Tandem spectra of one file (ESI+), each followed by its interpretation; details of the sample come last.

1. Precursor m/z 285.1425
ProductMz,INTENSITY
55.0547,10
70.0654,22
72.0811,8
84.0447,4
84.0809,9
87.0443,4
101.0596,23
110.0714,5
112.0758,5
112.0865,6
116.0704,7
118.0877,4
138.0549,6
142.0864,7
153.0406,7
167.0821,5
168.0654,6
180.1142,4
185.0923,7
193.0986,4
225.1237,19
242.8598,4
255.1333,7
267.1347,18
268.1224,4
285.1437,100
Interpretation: Likely formula C13H20N2O5 ([M+H]+, ion C13H21N2O5+). Confidence 0.72. RT = 0.4 min.
Peak formulas, by exact mass: m/z 55.0547 C4H7+; m/z 70.0654 C4H8N+; m/z 72.0811 C4H10N+; m/z 84.0447 C4H6NO+; m/z 84.0809 C5H10N+; m/z 87.0443 C4H7O2+; m/z 101.0596 C5H9O2+; m/z 112.0758 C6H10NO+; m/z 116.0704 C5H10NO2+; m/z 138.0549 C7H8NO2+; m/z 142.0864 C7H12NO2+; m/z 167.0821 C8H11N2O2+; m/z 168.0654 C8H10NO3+; m/z 180.1142 C11H16O2+•; m/z 185.0923 C8H13N2O3+; m/z 225.1237 C11H17N2O3+ (C2H4O2 lost); m/z 255.1333 C12H19N2O4+ (CH2O lost); m/z 267.1347 C13H19N2O4+ (H2O lost); m/z 285.1437 C13H21N2O5+ precursor

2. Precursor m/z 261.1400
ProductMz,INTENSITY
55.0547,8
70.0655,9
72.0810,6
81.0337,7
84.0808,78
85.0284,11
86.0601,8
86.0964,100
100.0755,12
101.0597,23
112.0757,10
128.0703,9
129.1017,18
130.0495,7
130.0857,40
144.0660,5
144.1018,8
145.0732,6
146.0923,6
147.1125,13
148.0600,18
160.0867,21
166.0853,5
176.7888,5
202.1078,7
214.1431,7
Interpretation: Small ions: 147.1125 C6H15N2O2+, 86.0601 C4H8NO+, 72.0810 C4H10N+, 70.0655 C4H8N+, 55.0547 C4H7+. No formula scored well. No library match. RT = 0.4 min

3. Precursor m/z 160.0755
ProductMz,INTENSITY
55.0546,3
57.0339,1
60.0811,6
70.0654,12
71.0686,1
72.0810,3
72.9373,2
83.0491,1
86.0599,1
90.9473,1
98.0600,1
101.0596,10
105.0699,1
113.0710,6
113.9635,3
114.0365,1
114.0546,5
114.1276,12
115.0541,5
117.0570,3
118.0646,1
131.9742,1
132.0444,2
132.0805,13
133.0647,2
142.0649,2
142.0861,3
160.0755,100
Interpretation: Likely formula C10H9NO ([M+H]+, ion C10H10NO+). RT = 0.5 min

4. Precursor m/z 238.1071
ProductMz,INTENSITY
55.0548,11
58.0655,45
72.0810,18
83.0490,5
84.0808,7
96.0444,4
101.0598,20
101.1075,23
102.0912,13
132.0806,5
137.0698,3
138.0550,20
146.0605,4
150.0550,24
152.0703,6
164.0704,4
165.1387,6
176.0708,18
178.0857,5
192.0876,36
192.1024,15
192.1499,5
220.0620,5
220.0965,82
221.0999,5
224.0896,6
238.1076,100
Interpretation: Likely formula C12H15NO4 ([M+H]+, ion C12H16NO4+). Confidence 0.90. RT = 0.5 min.
Ranked candidates for C12H15NO4 [M+H]+: 4-(4-carboxybutylamino)benzoic acid, O=C(O)CCCCNc1ccc(C(=O)O)cc1: 15%; none of these: 85%
Peak formulas, by exact mass: m/z 55.0548 C4H7+; m/z 58.0655 C3H8N+; m/z 72.0810 C4H10N+; m/z 83.0490 C5H7O+; m/z 84.0808 C5H10N+; m/z 96.0444 C5H6NO+; m/z 101.0598 C5H9O2+; m/z 102.0912 C5H12NO+; m/z 132.0806 C9H10N+; m/z 138.0550 C7H8NO2+; m/z 146.0605 C9H8NO+ (C3H8O3 lost); m/z 150.0550 C8H8NO2+ (C4H8O2 lost); m/z 152.0703 C8H10NO2+ (C4H6O2 lost); m/z 164.0704 C9H10NO2+ (C3H6O2 lost); m/z 176.0708 C10H10NO2+ (C2H6O2 lost); m/z 178.0857 C10H12NO2+ (C2H4O2 lost); m/z 192.1024 C11H14NO2+ (CH2O2 lost); m/z 220.0965 C12H14NO3+ (H2O lost); m/z 238.1076 C12H16NO4+ precursor

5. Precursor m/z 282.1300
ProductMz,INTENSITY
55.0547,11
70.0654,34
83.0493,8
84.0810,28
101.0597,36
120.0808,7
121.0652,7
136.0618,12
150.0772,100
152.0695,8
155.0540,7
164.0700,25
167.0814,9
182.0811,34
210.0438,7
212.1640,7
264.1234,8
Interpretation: Small ions: 150.0772 C6H8N5+, 136.0618 C5H6N5+, 120.0808 C8H10N+, 101.0597 C5H9O2+, 84.0810 C5H10N+, 83.0493 C5H7O+, 70.0654 C4H8N+, 55.0547 C4H7+. No formula scored well. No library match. RT = 0.5 min

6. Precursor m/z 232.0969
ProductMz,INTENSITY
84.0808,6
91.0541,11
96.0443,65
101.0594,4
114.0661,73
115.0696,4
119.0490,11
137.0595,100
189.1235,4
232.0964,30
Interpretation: Tentative composition C13H14NO3+. Confidence 0.58. RT = 0.5 min.
Ranked candidates for C13H14NO3 [M]+: Oc1ccc[n+](CCc2ccc(O)c(O)c2)c1 (in silico): 18%; none of these: 82%
Peak formulas, by exact mass: m/z 84.0808 C5H10N+; m/z 91.0541 C7H7+; m/z 96.0443 C5H6NO+; m/z 101.0594 C5H9O2+; m/z 119.0490 C8H7O+; m/z 137.0595 C8H9O2+ (C5H5NO lost); m/z 232.0964 C13H14NO3+ precursor

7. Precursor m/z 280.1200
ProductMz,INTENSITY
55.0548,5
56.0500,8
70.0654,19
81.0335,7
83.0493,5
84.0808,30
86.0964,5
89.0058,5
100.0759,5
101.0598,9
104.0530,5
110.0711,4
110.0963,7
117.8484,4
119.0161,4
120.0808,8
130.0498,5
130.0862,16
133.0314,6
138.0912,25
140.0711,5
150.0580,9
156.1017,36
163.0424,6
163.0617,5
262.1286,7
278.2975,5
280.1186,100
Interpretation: Small ions: 156.1017 C8H14NO2+, 140.0711 C7H10NO2+, 138.0912 C8H12NO+, 130.0862 C6H12NO2+, 130.0498 C5H8NO3+, 120.0808 C8H10N+, 110.0963 C7H12N+, 110.0711 C5H8N3+, 101.0598 C5H9O2+, 100.0759 C5H10NO+, 86.0964 C5H12N+, 84.0808 C5H10N+, 83.0493 C5H7O+, 81.0335 C5H5O+, 70.0654 C4H8N+, 56.0500 C3H6N+, 55.0548 C4H7+. Formula candidates: C11H22NO5S+, score 0.33. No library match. RT = 0.5 min

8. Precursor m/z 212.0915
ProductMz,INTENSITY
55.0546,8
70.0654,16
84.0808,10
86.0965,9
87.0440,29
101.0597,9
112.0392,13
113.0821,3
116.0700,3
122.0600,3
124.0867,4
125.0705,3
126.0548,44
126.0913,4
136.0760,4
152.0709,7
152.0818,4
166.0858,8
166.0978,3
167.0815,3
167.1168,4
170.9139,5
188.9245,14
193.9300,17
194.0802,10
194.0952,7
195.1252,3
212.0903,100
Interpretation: Likely formula C10H13NO4 ([M+H]+, ion C10H14NO4+). Confidence 0.74. RT = 0.5 min.
Peak formulas, by exact mass: m/z 55.0546 C4H7+; m/z 70.0654 C4H8N+; m/z 84.0808 C5H10N+; m/z 87.0440 C4H7O2+; m/z 101.0597 C5H9O2+; m/z 112.0392 C5H6NO2+; m/z 116.0700 C5H10NO2+ (C5H4O2 lost); m/z 122.0600 C7H8NO+ (C3H6O3 lost); m/z 126.0548 C6H8NO2+ (C4H6O2 lost); m/z 126.0913 C7H12NO+ (C3H2O3 lost); m/z 136.0760 C8H10NO+ (C2H4O3 lost); m/z 152.0709 C8H10NO2+ (C2H4O2 lost); m/z 166.0858 C9H12NO2+ (CH2O2 lost); m/z 194.0802 C10H12NO3+ (H2O lost); m/z 212.0903 C10H14NO4+ precursor

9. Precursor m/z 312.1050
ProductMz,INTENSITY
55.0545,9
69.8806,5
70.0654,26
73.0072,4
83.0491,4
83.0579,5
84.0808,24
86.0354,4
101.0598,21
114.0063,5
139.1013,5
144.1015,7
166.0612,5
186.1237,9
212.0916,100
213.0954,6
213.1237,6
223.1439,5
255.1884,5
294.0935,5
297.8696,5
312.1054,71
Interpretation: Small ions: 144.1015 C7H14NO2+, 101.0598 C5H9O2+, 84.0808 C5H10N+, 70.0654 C4H8N+, 55.0545 C4H7+. Formula candidates: C12H19NNaO7+, score 0.34. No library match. RT = 0.5 min

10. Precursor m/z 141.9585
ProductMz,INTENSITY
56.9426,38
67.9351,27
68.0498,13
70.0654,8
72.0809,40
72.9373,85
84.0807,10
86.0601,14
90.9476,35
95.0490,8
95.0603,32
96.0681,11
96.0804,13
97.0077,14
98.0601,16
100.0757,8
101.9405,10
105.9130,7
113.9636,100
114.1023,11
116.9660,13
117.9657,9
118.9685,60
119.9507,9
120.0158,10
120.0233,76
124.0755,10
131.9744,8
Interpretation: Reads as inorganic or metal-containing ion. Confidence 0.80. RT = 0.5 min

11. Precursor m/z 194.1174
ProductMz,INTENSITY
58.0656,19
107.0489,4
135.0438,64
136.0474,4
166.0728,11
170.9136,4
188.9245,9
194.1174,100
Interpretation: Tentatively (4-carboxyphenyl)methyl-trimethylazanium, C[N+](C)(C)Cc1ccc(C(=O)O)cc1 (C11H16NO2, [M]+). Confidence 0.55. RT = 0.5 min.
Ranked candidates for C11H16NO2 [M]+: (4-carboxyphenyl)methyl-trimethylazanium, C[N+](C)(C)Cc1ccc(C(=O)O)cc1: 55%; (3-carboxyphenyl)methyl-trimethylazanium, C[N+](C)(C)Cc1cccc(C(=O)O)c1: 6%; none of these: 39%
Peak formulas, by exact mass: m/z 58.0656 C3H8N+; m/z 107.0489 C7H7O+ (C4H9NO lost); m/z 135.0438 C8H7O2+ (C3H9N lost); m/z 194.1174 C11H16NO2+ precursor

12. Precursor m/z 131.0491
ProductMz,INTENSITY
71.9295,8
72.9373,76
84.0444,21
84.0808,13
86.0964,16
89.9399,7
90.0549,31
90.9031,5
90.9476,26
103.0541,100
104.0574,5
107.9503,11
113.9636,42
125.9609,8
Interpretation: Neutral losses: CO to 103.0541. Small ions: 103.0541 C8H7+, 84.0808 C5H10N+. No formula scored well. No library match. RT = 0.5 min

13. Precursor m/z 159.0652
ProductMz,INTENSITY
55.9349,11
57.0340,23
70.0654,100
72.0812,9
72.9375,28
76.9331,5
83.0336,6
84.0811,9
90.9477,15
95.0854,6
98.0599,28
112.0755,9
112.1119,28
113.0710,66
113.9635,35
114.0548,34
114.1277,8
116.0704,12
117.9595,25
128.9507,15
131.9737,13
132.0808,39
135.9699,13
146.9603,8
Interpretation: Small ions: 114.0548 C5H8NO2+, 113.0710 C5H9N2O+, 98.0599 C5H8NO+, 57.0340 C3H5O+. No formula scored well. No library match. RT = 0.5 min

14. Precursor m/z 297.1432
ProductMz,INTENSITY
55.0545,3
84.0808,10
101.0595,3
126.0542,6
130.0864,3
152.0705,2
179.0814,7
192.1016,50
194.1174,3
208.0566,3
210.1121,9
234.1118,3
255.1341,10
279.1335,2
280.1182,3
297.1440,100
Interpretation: Likely formula C14H20N2O5 ([M+H]+, ion C14H21N2O5+). Class: Carboxylic acids and derivatives. A better scan would help confirm this. Confidence 0.90. RT = 0.5 min.
Ranked candidates for C14H20N2O5 [M+H]+: CC(=O)NC(CCCCn1cc(O)c(=O)cc1C)C(=O)O (in silico): 7%; CC(=O)NC(CCCCn1ccc(=O)c(O)c1C)C(=O)O (in silico): 5%; CC(=O)NC(CCCCNCC(=O)c1ccco1)C(=O)O (in silico): 4%; none of these: 84%
Peak formulas, by exact mass: m/z 55.0545 C4H7+; m/z 84.0808 C5H10N+; m/z 101.0595 C5H9O2+; m/z 126.0542 C6H8NO2+; m/z 130.0864 C6H12NO2+; m/z 152.0705 C8H10NO2+; m/z 179.0814 C9H11N2O2+; m/z 192.1016 C11H14NO2+; m/z 194.1174 C11H16NO2+; m/z 210.1121 C11H16NO3+ (C3H5NO2 lost); m/z 234.1118 C13H16NO3+ (CH5NO2 lost); m/z 255.1341 C12H19N2O4+ (C2H2O lost); m/z 279.1335 C14H19N2O4+ (H2O lost); m/z 280.1182 C14H18NO5+ (NH3 lost); m/z 297.1440 C14H21N2O5+ precursor

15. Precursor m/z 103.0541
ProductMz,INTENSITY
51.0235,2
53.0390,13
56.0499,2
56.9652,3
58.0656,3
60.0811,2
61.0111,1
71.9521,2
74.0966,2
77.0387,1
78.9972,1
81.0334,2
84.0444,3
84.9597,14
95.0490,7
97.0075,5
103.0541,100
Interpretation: Ion formula C8H7+; adduct and structure open. A better scan would help confirm this. RT = 0.5 min

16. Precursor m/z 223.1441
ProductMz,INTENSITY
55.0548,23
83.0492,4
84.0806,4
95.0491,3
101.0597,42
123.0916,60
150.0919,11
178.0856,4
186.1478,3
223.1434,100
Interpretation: Tentative composition C12H19N2O2+. Confidence 0.84. RT = 0.5 min.
Peak formulas, by exact mass: m/z 55.0548 C4H7+; m/z 83.0492 C5H7O+; m/z 84.0806 C5H10N+; m/z 95.0491 C6H7O+; m/z 101.0597 C5H9O2+; m/z 123.0916 C7H11N2+; m/z 150.0919 C9H12NO+ (C3H7NO lost); m/z 178.0856 C10H12NO2+ (C2H7N lost); m/z 223.1434 C12H19N2O2+ precursor

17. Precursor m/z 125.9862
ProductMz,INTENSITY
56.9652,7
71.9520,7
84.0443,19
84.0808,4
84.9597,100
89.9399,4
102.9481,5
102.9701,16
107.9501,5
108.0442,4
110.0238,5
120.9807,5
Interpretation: Probably not a sample metabolite as such: calcium adduct ion, CaC3H4NO2+. Confidence 0.65. RT = 0.6 min

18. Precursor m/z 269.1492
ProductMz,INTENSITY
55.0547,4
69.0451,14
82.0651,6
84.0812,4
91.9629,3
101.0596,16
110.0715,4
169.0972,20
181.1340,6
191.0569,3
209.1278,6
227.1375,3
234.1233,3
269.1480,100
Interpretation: Tentative composition C13H21N2O4+. Another ion of the same compound would help confirm this. Confidence 0.83. RT = 0.6 min.
Peak formulas, by exact mass: m/z 55.0547 C4H7+; m/z 69.0451 C3H5N2+; m/z 82.0651 C5H8N+; m/z 84.0812 C5H10N+; m/z 101.0596 C5H9O2+; m/z 169.0972 C8H13N2O2+; m/z 181.1340 C10H17N2O+ (C3H4O3 lost); m/z 191.0569 C10H9NO3+•; m/z 209.1278 C11H17N2O2+ (C2H4O2 lost); m/z 269.1480 C13H21N2O4+ precursor

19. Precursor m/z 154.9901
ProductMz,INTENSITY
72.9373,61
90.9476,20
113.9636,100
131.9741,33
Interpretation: Reads as inorganic or metal-containing ion. Confidence 0.80. RT = 0.6 min

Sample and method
Organism or sample type: Rattus
Mass spectrometer: Q Exactive
Preparation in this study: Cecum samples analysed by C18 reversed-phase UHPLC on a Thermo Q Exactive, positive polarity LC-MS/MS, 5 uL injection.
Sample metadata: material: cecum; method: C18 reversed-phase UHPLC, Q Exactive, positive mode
Title: SEED - Rat Cecum
MassIVE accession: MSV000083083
